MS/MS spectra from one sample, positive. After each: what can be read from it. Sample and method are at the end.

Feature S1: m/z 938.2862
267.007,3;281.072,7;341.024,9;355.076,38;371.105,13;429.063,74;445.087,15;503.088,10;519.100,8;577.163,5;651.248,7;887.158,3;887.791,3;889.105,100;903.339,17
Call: Likely siloxane background ion. This scan alone may not settle the call. RT 20.2 min.

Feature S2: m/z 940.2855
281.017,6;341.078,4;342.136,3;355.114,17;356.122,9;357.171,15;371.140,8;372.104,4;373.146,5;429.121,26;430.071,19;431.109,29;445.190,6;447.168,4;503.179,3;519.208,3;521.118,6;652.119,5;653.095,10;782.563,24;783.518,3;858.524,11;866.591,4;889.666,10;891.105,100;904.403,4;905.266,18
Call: Likely siloxane background ion. This scan alone may not settle the call. RT 20.4 min.

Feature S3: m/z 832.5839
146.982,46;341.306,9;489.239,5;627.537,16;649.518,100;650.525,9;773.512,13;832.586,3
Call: Tentatively the lipid PC 38:4 (C46H84NO8P, [M+Na]+). RT 20.5 min.
Peak formulas, by exact mass: 146.982 C2H5NaO4P+ | 341.306 C21H41O3+ | 489.239 C25H39NaO6P+ | 773.512 C43H75NaO8P+ loss of C3H9N | 832.586 C46H84NNaO8P+ (precursor)

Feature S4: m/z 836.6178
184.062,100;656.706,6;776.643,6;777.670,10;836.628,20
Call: Tentatively the lipid PC 40:5 (C48H86NO8P, [M+H]+). This scan alone may not settle the call. RT 20.7 min.
Peak formulas, by exact mass: 184.062 C8H10NO4+

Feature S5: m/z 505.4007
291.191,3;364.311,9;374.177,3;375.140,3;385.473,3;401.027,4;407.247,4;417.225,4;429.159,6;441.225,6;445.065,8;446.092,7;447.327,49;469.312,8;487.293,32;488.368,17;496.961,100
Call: Tentative composition C30H53N2O4+. This scan alone may not settle the call. RT 20.7 min.

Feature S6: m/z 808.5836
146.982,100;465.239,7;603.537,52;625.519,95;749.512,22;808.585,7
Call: Ion formula C44H84NNaO8P+; adduct and structure open. Likely class: Glycerophospholipids. RT 20.7 min.
Peak formulas, by exact mass: 146.982 C2H5NaO4P+ | 465.239 C23H39NaO6P+ | 749.512 C41H75NaO8P+ loss of C3H9N | 808.585 C44H84NNaO8P+ (precursor)

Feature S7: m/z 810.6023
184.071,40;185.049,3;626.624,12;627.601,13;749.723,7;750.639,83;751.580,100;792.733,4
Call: Ion formula C46H85NO8P+; adduct and structure open. This scan alone may not settle the call. Much of the strong signal is not assigned to this ion. RT 20.7 min.

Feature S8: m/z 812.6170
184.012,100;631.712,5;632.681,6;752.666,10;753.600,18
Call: C46H87NO8P+; most likely C46H86NO8P as [M+H]+. No structure assigned. Likely class: Glycerophospholipids. This scan alone may not settle the call. RT 20.8 min.

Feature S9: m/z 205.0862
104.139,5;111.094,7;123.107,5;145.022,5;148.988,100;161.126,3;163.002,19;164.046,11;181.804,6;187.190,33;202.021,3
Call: Tentative composition C12H13O3+. This scan alone may not settle the call. Much of the strong signal is not assigned to this ion. RT 20.8 min.

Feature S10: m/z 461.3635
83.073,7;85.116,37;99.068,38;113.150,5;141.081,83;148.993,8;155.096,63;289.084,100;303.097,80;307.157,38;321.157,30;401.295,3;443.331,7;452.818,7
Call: Ion formula C29H49O4+; adduct and structure open. This scan alone may not settle the call. Much of the strong signal is not assigned to this ion. RT 20.9 min.

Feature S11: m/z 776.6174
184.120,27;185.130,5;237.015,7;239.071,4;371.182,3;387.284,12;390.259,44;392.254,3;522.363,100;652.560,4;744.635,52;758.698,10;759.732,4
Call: Ion formula C43H87NO8P+; adduct and structure open. This scan alone may not settle the call. Much of the strong signal is not assigned to this ion. RT 20.9 min.

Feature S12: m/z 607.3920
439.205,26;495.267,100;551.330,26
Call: C38H56O4P+; most likely C38H55O4P as [M+H]+. No structure assigned. RT 21.0 min.
Chance of each structure for C38H55O4P [M+H]+: CC(C)(C)c1ccc(OP(=O)(Oc2ccc(C(C)(C)C)cc2C(C)(C)C)Oc2ccc(C(C)(C)C)cc2C(C)(C)C)cc1 (in silico) (16%) | (2-tert-butylphenyl) bis(2,4-ditert-butylphenyl) phosphate, CC(C)(C)c1ccc(OP(=O)(Oc2ccccc2C(C)(C)C)Oc2ccc(C(C)(C)C)cc2C(C)(C)C)c(C(C)(C)C)c1 (4%) | something else (80%)
Peak formulas, by exact mass: 439.205 C26H32O4P+ loss of C12H24 | 495.267 C30H40O4P+ loss of C8H16 | 551.330 C34H48O4P+ loss of C4H8

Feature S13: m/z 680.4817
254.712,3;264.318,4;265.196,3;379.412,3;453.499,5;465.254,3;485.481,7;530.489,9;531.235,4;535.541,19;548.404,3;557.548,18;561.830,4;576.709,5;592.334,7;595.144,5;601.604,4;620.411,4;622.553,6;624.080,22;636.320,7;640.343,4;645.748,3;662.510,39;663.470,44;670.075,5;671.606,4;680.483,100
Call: Tentative composition C42H67NO4P+. This ion alone may not settle the call. Much of the strong signal is not assigned to this ion. RT 21.0 min.

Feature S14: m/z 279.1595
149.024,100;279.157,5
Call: C16H23O4+; most likely C16H22O4 as [M+H]+. No structure assigned. RT 21.1 min.
Chance of each structure for C16H22O4 [M+H]+: Diisobutyl phthalate, CC(C)COC(=O)c1ccccc1C(=O)OCC(C)C (30%) | Octyl hydrogen phthalate, CCCCCCCCOC(=O)c1ccccc1C(=O)O (5%) | Dibutyl phthalate, CCCCOC(=O)c1ccccc1C(=O)OCCCC (5%) | something else (60%)
Peak formulas, by exact mass: 149.024 C8H5O3+ loss of C8H18O | 279.157 C16H23O4+ (precursor)

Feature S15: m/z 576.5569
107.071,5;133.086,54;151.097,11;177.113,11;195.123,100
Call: C34H74NO5+; most likely C34H70O5 as [M+NH4]+. No structure assigned. RT 21.2 min.
Chance of each structure for C34H70O5 [M+NH4]+: CCCCCCCCCCCCCCCCCCCCCCCCCCOCCOCCOCCOCCO (in silico) (15%) | CCCCCCCCCCCCCOCCOCCOCCOCCOCCCCCCCCCCCCC (5%) | something else (80%)
Peak formulas, by exact mass: 107.071 C4H11O3+ | 151.097 C6H15O4+ | 195.123 C8H19O5+

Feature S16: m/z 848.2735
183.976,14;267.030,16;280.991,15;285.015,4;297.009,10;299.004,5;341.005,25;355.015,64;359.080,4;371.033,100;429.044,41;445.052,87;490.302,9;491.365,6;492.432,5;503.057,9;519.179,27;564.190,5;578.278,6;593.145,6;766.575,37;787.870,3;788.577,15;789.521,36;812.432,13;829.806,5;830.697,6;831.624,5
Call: Likely siloxane background ion. This scan alone may not settle the call. RT 21.2 min.

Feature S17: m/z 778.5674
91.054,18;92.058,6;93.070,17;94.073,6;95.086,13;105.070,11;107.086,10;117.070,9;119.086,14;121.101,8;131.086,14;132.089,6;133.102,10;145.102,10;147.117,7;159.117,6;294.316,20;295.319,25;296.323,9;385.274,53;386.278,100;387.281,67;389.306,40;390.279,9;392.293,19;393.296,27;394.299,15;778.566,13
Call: By mass alone: 147.117 C11H15+, 145.102 C11H13+, 133.102 C10H13+, 131.086 C10H11+, 119.086 C9H11+, 117.070 C9H9+. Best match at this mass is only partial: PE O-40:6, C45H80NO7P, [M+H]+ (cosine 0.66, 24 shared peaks). RT 21.3 min.

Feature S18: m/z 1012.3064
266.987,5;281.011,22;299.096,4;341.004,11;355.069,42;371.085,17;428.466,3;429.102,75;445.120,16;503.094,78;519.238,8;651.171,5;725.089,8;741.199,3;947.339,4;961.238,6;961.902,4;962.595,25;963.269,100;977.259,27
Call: Likely siloxane background ion. This scan alone may not settle the call. RT 21.4 min.

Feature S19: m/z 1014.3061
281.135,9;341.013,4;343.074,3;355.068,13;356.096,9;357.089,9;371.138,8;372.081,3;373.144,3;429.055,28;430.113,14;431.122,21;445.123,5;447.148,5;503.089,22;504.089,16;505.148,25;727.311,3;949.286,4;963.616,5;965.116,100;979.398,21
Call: Likely siloxane background ion. This scan alone may not settle the call. RT 21.4 min.

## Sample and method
Organism: Homo sapiens
MS platform: LTQ Velos ETD
Run details: material: cerebrospinal fluid; method: lipidomics LC-MS/MS positive mode; clinical group: reference population (no known metabolic disease)
Project: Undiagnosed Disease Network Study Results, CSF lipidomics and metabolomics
